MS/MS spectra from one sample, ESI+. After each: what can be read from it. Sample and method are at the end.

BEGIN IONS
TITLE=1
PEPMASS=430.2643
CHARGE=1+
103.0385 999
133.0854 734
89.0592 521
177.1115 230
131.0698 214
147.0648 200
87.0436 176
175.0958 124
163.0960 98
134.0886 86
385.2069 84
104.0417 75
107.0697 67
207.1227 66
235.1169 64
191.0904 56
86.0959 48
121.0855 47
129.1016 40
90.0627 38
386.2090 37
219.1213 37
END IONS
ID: Tentatively CCOC(=O)COCCOCCOCCOCCOCCOCCOCCO (C18H36O10, [M+NH4]+). Retention 3.3 min.
Assigned peaks: 87.0436: C4H7O2+; 89.0592: C4H9O2+; 103.0385: C4H7O3+; 107.0697: C4H11O3+; 121.0855: C5H13O3+; 131.0698: C6H11O3+; 133.0854: C6H13O3+; 147.0648: C6H11O4+; 163.0960: C7H15O4+; 175.0958: C8H15O4+; 177.1115: C8H17O4+; 191.0904: C8H15O5+; 207.1227: C9H19O5+; 235.1169: C10H19O6+
Possible structures for C18H36O10 [M+NH4]+ (probability): CCOC(=O)COCCOCCOCCOCCOCCOCCOCCO, p=68%; COC(=O)CCOCCOCCOCCOCCOCCOCCOCCO, p=5%; not listed, p=27%

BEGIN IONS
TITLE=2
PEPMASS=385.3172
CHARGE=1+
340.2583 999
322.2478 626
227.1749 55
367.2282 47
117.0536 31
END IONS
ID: Losses from the precursor: C2H7N to 340.2583. Tentative formulas, best first: C20H41N4O3+ 0.75. The first would be C20H40N4O3 as [M+H]+. Under C20H41N4O3+: main product ions: 340.2583 C18H34N3O3+, 322.2478 C18H32N3O2+, 227.1749 C12H23N2O2+. Retention 3.3 min.

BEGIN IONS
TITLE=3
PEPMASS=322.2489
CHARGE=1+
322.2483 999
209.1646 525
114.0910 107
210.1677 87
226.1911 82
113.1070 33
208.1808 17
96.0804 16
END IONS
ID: Best ion formula, uncertain: C18H32N3O2+. Retention 3.3 min.
Assigned peaks: 113.1070: C6H13N2+; 114.0910: C6H12NO+; 209.1646: C12H21N2O+; 226.1911: C12H24N3O+ (loss of C6H8O); 322.2483: C18H32N3O2+ precursor

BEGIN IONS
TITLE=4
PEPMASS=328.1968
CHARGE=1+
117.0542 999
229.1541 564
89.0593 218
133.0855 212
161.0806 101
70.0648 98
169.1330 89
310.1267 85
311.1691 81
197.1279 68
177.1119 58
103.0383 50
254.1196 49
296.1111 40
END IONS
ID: Tentatively COC(=O)COCCOCCOCCOCCOCCO (C13H26O8, [M+NH4]+). Likely class: Carboxylic acids and derivatives. Retention 3.4 min.
Assigned peaks: 89.0593: C4H9O2+; 103.0383: C4H7O3+; 117.0542: C5H9O3+; 133.0855: C6H13O3+; 161.0806: C7H13O4+; 177.1119: C8H17O4+; 311.1691: C13H27O8+ (loss of NH3)
Possible structures for C13H26O8 [M+NH4]+ (probability): COC(=O)COCCOCCOCCOCCOCCO, p=69%; not listed, p=31%

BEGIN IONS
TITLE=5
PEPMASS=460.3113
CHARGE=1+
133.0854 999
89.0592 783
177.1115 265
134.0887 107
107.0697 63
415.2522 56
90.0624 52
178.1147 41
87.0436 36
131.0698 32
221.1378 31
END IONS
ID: Tentatively PEG-10EO, CCOCCOCCOCCOCCOCCOCCOCCOCCOCCO (C20H42O10, [M+NH4]+). Likely class: Organooxygen compounds. Retention 3.5 min.
Assigned peaks: 89.0592: C4H9O2+; 107.0697: C4H11O3+; 133.0854: C6H13O3+; 177.1115: C8H17O4+; 415.2522: C18H39O10+ (loss of C2H7N)
Possible structures for C20H42O10 [M+NH4]+ (probability): PEG-10EO, CCOCCOCCOCCOCCOCCOCCOCCOCCOCCO, p=55%; not listed, p=45%

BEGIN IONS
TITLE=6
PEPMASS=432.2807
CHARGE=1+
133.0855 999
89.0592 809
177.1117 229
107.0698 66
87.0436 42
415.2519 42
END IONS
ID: Likely Nonaethylene glycol, OCCOCCOCCOCCOCCOCCOCCOCCOCCO (C18H38O10, [M+NH4]+). Likely class: Organooxygen compounds. Retention 3.5 min.
Assigned peaks: 87.0436: C4H7O2+; 89.0592: C4H9O2+ (*CCOCCO); 107.0698: C4H11O3+ (*OCCOCCO); 133.0855: C6H13O3+ (*CCOCCOCCO); 177.1117: C8H17O4+ (*CCOCCOCCOCCO); 415.2519: C18H39O10+ (loss of NH3)
Possible structures for C18H38O10 [M+NH4]+ (probability): Nonaethylene glycol, OCCOCCOCCOCCOCCOCCOCCOCCOCCO, p=88%; not listed, p=12%

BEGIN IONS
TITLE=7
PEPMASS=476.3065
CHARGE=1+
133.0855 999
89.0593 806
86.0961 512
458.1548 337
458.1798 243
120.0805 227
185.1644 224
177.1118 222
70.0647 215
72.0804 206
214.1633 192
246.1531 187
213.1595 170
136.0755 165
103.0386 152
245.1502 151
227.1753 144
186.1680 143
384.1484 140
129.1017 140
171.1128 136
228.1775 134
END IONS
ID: Best ion formula, uncertain: C20H46NO11+. Retention 3.5 min.
Assigned peaks: 89.0593: C4H9O2+; 103.0386: C4H7O3+; 133.0855: C6H13O3+; 177.1118: C8H17O4+

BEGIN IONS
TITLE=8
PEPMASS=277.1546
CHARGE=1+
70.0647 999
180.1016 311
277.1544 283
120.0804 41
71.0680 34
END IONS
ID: [M+H]+ of C15H20N2O3; probably COC(=O)C(Cc1ccccc1)NC(=O)C1CCCN1 or a near isomer. Retention 3.6 min.
Assigned peaks: 70.0647: C4H8N+; 120.0804: C8H10N+; 180.1016: C10H14NO2+ (loss of C5H7NO); 277.1544: C15H21N2O3+ precursor
Possible structures for C15H20N2O3 [M+H]+ (probability): COC(=O)C(Cc1ccccc1)NC(=O)C1CCCN1, p=74%; not listed, p=26%

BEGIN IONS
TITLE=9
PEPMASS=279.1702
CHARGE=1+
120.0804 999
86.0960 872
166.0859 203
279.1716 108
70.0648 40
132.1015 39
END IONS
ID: Tentatively H-Leu-Phe-OH, CC(C)CC(N)C(=O)NC(Cc1ccccc1)C(=O)O or a related isomer (C15H22N2O3, [M+H]+). Retention 3.6 min.
Assigned peaks: 86.0960: C5H12N+; 120.0804: C8H10N+; 166.0859: C9H12NO2+; 279.1716: C15H23N2O3+ precursor
Possible structures for C15H22N2O3 [M+H]+ (probability): H-Leu-Phe-OH, CC(C)CC(N)C(=O)NC(Cc1ccccc1)C(=O)O, p=53%; H-Ile-Phe, CCC(C)C(N)C(=O)NC(Cc1ccccc1)C(=O)O, p=6%; not listed, p=41%

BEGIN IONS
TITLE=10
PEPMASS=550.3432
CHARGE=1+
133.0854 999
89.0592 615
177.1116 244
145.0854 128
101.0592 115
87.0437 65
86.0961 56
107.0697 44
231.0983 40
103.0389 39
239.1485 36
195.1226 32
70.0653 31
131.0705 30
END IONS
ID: Tentatively OCCOCCOCCOCC(COCCOCCO)(COCCOCCO)COCCOCCO or a related isomer (C23H48O13, [M+NH4]+). Retention 3.6 min.
Assigned peaks: 87.0437: C4H7O2+; 89.0592: C4H9O2+; 101.0592: C5H9O2+; 107.0697: C4H11O3+; 133.0854: C6H13O3+; 145.0854: C7H13O3+; 177.1116: C8H17O4+

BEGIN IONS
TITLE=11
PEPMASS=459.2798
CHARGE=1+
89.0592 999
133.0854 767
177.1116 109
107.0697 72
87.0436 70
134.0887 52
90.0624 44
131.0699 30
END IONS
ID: Likely decaethylene glycol, OCCOCCOCCOCCOCCOCCOCCOCCOCCOCCO (C20H42O11, [M+H]+). Likely class: Organooxygen compounds. Retention 3.7 min.
Assigned peaks: 87.0436: C4H7O2+; 89.0592: C4H9O2+ (*CCOCCO); 107.0697: C4H11O3+ (*OCCOCCO); 133.0854: C6H13O3+ (*CCOCCOCCO); 177.1116: C8H17O4+ (*CCOCCOCCOCCO)
Possible structures for C20H42O11 [M+H]+ (probability): decaethylene glycol, OCCOCCOCCOCCOCCOCCOCCOCCOCCOCCO, p=72%; not listed, p=28%

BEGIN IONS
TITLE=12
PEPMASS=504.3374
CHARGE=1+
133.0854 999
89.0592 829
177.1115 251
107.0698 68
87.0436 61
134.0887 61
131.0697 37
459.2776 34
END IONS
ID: Tentatively CCOCCOCCOCCOCCOCCOCCOCCOCCOCCOCCO (C22H46O11, [M+NH4]+). Retention 3.7 min.
Assigned peaks: 87.0436: C4H7O2+; 89.0592: C4H9O2+; 107.0698: C4H11O3+; 133.0854: C6H13O3+; 177.1115: C8H17O4+
Possible structures for C22H46O11 [M+NH4]+ (probability): CCOCCOCCOCCOCCOCCOCCOCCOCCOCCOCCO, p=64%; OCCOCCOCCOCCOCCCCOCCOCCOCCOCCOCCO, p=3%; not listed, p=33%

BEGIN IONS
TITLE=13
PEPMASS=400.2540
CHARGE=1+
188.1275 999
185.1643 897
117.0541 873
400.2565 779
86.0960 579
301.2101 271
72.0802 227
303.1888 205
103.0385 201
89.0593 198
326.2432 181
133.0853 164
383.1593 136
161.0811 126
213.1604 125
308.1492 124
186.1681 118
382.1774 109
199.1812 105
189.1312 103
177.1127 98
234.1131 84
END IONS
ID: The ion is C17H38NO9+. A better scan would help confirm this. Retention 3.7 min.
Assigned peaks: 89.0593: C4H9O2+; 103.0385: C4H7O3+; 117.0541: C5H9O3+; 133.0853: C6H13O3+; 161.0811: C7H13O4+; 188.1275: C9H18NO3+; 400.2565: C17H38NO9+ precursor

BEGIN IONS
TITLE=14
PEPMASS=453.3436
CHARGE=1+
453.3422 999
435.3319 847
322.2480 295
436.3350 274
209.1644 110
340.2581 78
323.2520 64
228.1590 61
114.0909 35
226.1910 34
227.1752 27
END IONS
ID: Tentatively O=C1CCCCCNC(=O)CCCCCNC(=O)CCCCCNC(=O)CCCCCN1 (C24H44N4O4, [M+H]+). Likely class: Lactams. Retention 3.9 min.
Assigned peaks: 114.0909: C6H12NO+; 209.1644: C12H21N2O+; 226.1910: C12H24N3O+; 228.1590: C12H22NO3+; 322.2480: C18H32N3O2+; 340.2581: C18H34N3O3+; 435.3319: C24H43N4O3+ (loss of H2O); 453.3422: C24H45N4O4+ precursor
Possible structures for C24H44N4O4 [M+H]+ (probability): O=C1CCCCCNC(=O)CCCCCNC(=O)CCCCCNC(=O)CCCCCN1, p=65%; not listed, p=35%

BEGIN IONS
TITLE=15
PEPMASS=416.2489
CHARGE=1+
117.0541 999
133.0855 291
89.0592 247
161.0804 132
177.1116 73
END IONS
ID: Likely COC(=O)COCCOCCOCCOCCOCCOCCOCCO (C17H34O10, [M+NH4]+). Likely class: Carboxylic acids and derivatives. Retention 3.9 min.
Assigned peaks: 89.0592: C4H9O2+ (*CCOCCO); 117.0541: C5H9O3+; 133.0855: C6H13O3+ (*CCOCCOCCO); 161.0804: C7H13O4+; 177.1116: C8H17O4+ (*CCOCCOCCOCCO)
Possible structures for C17H34O10 [M+NH4]+ (probability): COC(=O)COCCOCCOCCOCCOCCOCCOCCO, p=70%; O=C(O)CCOCCOCCOCCOCCOCCOCCOCCO, p=4%; not listed, p=26%

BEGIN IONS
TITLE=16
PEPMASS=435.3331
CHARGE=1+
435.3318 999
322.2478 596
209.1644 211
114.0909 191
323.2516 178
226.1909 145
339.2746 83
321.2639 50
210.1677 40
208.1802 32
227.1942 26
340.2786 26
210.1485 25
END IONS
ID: Best ion formula, uncertain: C24H43N4O3+. Retention 3.9 min.
Assigned peaks: 114.0909: C6H12NO+; 208.1802: C12H22N3+; 209.1644: C12H21N2O+; 210.1485: C12H20NO2+; 226.1909: C12H24N3O+; 321.2639: C18H33N4O+; 322.2478: C18H32N3O2+; 339.2746: C18H35N4O2+ (loss of C6H8O); 435.3318: C24H43N4O3+ precursor

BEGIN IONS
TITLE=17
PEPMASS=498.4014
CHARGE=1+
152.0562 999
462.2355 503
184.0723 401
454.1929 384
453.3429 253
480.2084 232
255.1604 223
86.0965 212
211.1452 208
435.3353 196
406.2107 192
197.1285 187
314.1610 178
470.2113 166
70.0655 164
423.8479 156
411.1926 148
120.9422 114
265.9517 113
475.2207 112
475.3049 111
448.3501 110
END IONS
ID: Losses from the precursor: C2H7N to 453.3429. By mass alone: 86.0965 C5H12N+. Retention 4.0 min.

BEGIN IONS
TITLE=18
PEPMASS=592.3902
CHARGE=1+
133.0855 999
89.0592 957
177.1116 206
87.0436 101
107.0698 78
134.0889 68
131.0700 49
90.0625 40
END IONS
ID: C26H58NO13+; most likely C26H54O13 as [M+NH4]+. No structure assigned. Likely class: Organooxygen compounds. Retention 4.0 min.
Assigned peaks: 87.0436: C4H7O2+; 89.0592: C4H9O2+; 107.0698: C4H11O3+; 131.0700: C6H11O3+; 133.0855: C6H13O3+; 177.1116: C8H17O4+
Possible structures for C26H54O13 [M+NH4]+ (probability): CCOCCOCCOCCOCCOCCOCCOCCOCCOCCOCCOCCOCCO, p=43%; OCCOCCOCCOCCOCCOCCCCOCCOCCOCCOCCOCCOCCO, p=5%; not listed, p=52%

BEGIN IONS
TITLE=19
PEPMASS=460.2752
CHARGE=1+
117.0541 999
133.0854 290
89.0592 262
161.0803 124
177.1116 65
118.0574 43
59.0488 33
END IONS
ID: Likely COC(=O)COCCOCCOCCOCCOCCOCCOCCOCCO (C19H38O11, [M+NH4]+). Retention 4.1 min.
Assigned peaks: 89.0592: C4H9O2+ (*CCOCCO); 117.0541: C5H9O3+; 133.0854: C6H13O3+ (*CCOCCOCCO); 161.0803: C7H13O4+; 177.1116: C8H17O4+ (*CCOCCOCCOCCO)
Possible structures for C19H38O11 [M+NH4]+ (probability): COC(=O)COCCOCCOCCOCCOCCOCCOCCOCCO, p=74%; O=C(O)CCOCCOCCOCCOCCOCCOCCOCCOCCO, p=5%; not listed, p=21%

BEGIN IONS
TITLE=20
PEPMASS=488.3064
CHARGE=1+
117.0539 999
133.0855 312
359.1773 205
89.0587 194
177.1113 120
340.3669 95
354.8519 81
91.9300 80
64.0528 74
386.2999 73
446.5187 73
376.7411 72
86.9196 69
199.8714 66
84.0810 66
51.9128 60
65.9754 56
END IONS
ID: Best ion formula, uncertain: C21H46NO11+. Retention 4.1 min.
Assigned peaks: 84.0810: C5H10N+; 89.0587: C4H9O2+; 117.0539: C5H9O3+; 133.0855: C6H13O3+; 177.1113: C8H17O4+
Possible structures for C21H42O11 [M+NH4]+ (probability): CCOCCOCCOCCOCCOCCOCCOCCOCCOCCC(=O)O, p=12%; CCOCCOCCOCCOCCOCCOCCOCCOCCOCC(=O)OC, p=4%; not listed, p=84%

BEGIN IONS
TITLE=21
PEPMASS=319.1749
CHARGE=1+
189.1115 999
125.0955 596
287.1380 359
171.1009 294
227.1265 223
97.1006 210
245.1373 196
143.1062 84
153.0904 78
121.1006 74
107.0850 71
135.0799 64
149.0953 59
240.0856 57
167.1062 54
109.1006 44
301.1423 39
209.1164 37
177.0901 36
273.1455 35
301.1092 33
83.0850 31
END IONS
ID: Best ion formula, uncertain: C15H27O7+. Retention 4.2 min.
Assigned peaks: 97.1006: C7H13+; 107.0850: C8H11+; 109.1006: C8H13+; 121.1006: C9H13+; 125.0955: C8H13O+; 135.0799: C9H11O+; 143.1062: C8H15O2+; 149.0953: C10H13O+; 153.0904: C9H13O2+; 167.1062: C10H15O2+; 171.1009: C9H15O3+; 189.1115: C9H17O4+; 227.1265: C12H19O4+ (loss of C3H8O3); 245.1373: C12H21O5+ (loss of C3H6O2)

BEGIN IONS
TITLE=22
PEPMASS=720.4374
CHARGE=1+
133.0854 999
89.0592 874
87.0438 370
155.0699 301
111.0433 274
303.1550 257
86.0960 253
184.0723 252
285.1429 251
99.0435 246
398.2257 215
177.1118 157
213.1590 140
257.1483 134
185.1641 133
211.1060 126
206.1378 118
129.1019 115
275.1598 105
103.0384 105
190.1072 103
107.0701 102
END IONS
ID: Best ion formula, uncertain: C32H66NO16+. This spectrum alone may not be enough to confirm it. Retention 4.3 min.
Assigned peaks: 87.0438: C4H7O2+; 89.0592: C4H9O2+; 99.0435: C5H7O2+; 103.0384: C4H7O3+; 107.0701: C4H11O3+; 111.0433: C6H7O2+; 133.0854: C6H13O3+; 155.0699: C8H11O3+; 177.1118: C8H17O4+; 184.0723: C9H12O4+•; 190.1072: C8H16NO4+; 206.1378: C9H20NO4+

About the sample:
Source given for the study: environmental samples
Instrument: LTQ Orbitrap Elite
Material: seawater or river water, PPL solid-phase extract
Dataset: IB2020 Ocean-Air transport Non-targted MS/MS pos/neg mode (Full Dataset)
